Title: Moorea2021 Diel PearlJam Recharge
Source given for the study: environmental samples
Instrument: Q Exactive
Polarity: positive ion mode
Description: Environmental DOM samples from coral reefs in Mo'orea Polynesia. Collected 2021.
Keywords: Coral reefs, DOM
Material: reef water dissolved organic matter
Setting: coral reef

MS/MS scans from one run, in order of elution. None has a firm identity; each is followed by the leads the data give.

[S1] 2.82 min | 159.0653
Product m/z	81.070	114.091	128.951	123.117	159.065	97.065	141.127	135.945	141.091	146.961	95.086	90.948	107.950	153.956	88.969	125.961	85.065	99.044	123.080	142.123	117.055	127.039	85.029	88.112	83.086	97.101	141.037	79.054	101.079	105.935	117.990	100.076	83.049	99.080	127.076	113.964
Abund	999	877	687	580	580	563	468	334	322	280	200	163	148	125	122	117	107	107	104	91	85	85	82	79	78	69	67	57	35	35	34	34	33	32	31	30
C7H11O4+; most likely C7H10O4 as [M+H]+. No structure assigned. Some main peaks are unassigned, so the spectrum may be mixed.

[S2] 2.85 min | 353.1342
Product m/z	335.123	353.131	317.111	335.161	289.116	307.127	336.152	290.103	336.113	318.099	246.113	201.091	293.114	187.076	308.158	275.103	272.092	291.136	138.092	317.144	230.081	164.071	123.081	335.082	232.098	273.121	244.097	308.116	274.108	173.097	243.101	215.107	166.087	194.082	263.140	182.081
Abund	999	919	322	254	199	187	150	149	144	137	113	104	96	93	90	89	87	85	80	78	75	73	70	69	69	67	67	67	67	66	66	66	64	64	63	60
Losses from the precursor: H2O to 335.123. Low-mass fragments fit 166.087 C9H12NO2+, 138.092 C8H12NO+, 123.081 C8H11O+.

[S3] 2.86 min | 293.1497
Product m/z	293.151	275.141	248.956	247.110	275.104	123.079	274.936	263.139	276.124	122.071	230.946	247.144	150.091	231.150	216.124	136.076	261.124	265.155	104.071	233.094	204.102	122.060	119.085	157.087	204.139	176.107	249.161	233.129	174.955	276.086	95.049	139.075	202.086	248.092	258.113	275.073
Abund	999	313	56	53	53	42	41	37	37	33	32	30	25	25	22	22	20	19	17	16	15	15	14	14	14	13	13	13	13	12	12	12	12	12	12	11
The ion is C15H21N2O4+. This scan alone may not settle the call.

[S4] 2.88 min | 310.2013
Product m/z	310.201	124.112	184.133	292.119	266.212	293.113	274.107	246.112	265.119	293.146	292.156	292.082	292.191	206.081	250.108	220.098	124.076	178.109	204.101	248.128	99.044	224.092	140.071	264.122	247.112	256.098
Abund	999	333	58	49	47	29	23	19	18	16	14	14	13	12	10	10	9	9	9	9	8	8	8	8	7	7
C17H28NO4+; most likely C17H27NO4 as [M+H]+. No structure assigned. Confidence 0.71.
Peak formulas, by exact mass: 124.112 = C8H14N+; 184.133 = C10H18NO2+; 266.212 = C16H28NO2+; 310.201 = precursor

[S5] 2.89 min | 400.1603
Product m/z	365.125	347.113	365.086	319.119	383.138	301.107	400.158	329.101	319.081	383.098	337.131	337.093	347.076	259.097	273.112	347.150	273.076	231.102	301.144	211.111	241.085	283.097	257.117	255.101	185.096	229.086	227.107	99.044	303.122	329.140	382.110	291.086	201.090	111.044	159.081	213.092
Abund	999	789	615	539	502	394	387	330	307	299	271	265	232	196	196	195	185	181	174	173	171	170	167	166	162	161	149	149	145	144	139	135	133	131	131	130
C18H26NO9+; most likely C18H22O9 as [M+NH4]+. No structure assigned. Confidence 0.98.
Peak formulas, by exact mass: 99.044 = C5H7O2+; 111.044 = C6H7O2+; 159.081 = C11H11O+; 185.096 = C13H13O+; 201.090 = C13H13O2+; 211.111 = C15H15O+; 213.092 = C14H13O2+; 227.107 = C15H15O2+; 231.102 = C14H15O3+; 241.085 = C15H13O3+; 255.101 = C16H15O3+; 257.117 = C16H17O3+; 259.097 = C15H15O4+; 273.076 = C15H13O5+; 273.112 = C16H17O4+; 283.097 = C17H15O4+; 291.086 = C15H15O6+; 301.107 = C17H17O5+; 303.122 = C17H19O5+; 319.081 = C16H15O7+; 329.101 = C18H17O6+; 337.093 = C16H17O8+; 347.113 = C18H19O7+; 400.158 = precursor

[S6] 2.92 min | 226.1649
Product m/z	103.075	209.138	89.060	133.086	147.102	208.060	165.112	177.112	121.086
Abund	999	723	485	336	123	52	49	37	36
[M+NH4]+ of C9H20O5, probably COCCOCCOCCOCCO. Class: Organooxygen compounds. Confidence 0.81.
Peak formulas, by exact mass: 89.060 = C4H9O2+; 103.075 = C5H11O2+ from *CCOCCOC; 133.086 = C6H13O3+; 147.102 = C7H15O3+ from *CCOCCOCCOC; 165.112 = C7H17O4+; 209.138 = C9H21O5+
Chance of each structure for C9H20O5 [M+NH4]+: COCCOCCOCCOCCO, p=81%; none of these, p=19%

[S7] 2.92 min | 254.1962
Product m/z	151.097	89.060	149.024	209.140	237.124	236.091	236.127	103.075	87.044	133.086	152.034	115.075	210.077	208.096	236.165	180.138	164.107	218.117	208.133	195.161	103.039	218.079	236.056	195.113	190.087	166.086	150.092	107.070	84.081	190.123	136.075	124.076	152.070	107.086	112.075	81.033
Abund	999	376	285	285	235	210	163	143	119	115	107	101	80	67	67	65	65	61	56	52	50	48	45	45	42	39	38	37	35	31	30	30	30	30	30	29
C11H28NO5+; most likely C11H24O5 as [M+NH4]+. No structure assigned. Confidence 0.88.
Peak formulas, by exact mass: 87.044 = C4H7O2+; 89.060 = C4H9O2+; 103.039 = C4H7O3+; 103.075 = C5H11O2+; 115.075 = C6H11O2+; 133.086 = C6H13O3+; 151.097 = C6H15O4+

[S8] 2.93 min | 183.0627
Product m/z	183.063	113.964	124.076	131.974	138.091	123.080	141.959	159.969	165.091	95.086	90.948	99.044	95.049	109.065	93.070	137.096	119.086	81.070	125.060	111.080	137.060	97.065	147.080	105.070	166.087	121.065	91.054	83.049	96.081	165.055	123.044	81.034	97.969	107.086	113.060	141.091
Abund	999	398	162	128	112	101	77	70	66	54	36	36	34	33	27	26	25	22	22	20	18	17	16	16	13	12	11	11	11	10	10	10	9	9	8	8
Ion formula probably C7H12NaO4+. This scan alone may not settle the call.

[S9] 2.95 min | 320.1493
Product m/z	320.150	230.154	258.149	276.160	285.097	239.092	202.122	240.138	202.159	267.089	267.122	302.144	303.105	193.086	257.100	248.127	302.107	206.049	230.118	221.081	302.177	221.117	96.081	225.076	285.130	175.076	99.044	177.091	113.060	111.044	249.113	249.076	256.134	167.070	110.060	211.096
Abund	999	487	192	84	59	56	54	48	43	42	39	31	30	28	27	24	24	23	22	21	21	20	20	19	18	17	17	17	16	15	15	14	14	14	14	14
C17H22NO5+; most likely C17H21NO5 as [M+H]+. No structure assigned. Confidence 0.86.
Peak formulas, by exact mass: 96.081 = C6H10N+; 193.086 = C11H13O3+; 202.122 = C13H16NO+; 202.159 = C14H20N+; 221.081 = C12H13O4+; 221.117 = C13H17O3+; 230.118 = C14H16NO2+; 230.154 = C15H20NO+; 239.092 = C12H15O5+; 240.138 = C16H18NO+; 248.127 = C14H18NO3+; 258.149 = C16H20NO2+; 267.122 = C14H19O5+; 276.160 = C16H22NO3+; 320.150 = precursor

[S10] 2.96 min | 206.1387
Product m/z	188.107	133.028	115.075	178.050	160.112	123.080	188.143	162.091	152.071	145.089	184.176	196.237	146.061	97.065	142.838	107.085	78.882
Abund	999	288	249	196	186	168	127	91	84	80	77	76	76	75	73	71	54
Ion formula probably C9H20NO4+.

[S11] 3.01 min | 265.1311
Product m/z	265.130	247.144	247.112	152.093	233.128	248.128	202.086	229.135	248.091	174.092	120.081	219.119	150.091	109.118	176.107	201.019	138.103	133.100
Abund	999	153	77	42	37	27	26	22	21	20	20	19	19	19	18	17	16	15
The ion is C12H22KN2O2+. Another ion of the same compound would help confirm this.

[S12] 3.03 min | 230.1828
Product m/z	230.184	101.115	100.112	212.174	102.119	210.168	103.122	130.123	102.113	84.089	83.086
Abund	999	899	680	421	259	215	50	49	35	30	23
Unknown.

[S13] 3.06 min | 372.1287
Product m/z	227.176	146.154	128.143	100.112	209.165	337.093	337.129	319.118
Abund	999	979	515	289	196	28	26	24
The ion is C16H22NO9+. This scan alone may not settle the call.

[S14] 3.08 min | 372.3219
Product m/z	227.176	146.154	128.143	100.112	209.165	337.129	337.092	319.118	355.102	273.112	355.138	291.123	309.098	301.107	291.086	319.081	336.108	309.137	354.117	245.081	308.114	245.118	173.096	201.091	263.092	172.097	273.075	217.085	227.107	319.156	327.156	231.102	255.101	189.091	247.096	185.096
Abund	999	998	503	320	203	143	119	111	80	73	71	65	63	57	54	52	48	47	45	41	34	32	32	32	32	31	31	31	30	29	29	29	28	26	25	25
Low-mass fragments fit 146.154 C8H20NO+, 128.143 C8H18N+, 100.112 C6H14N+. Tentative formulas, best first: C20H42N3O3+ (43% of fragment height).

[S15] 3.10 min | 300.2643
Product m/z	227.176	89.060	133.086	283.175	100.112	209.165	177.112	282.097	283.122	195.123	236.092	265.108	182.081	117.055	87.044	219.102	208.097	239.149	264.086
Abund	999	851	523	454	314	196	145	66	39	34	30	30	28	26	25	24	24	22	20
Low-mass fragments fit 100.112 C6H14N+, 89.060 C4H9O2+. Possible markers: 89.060 (polyethylene glycol unit).
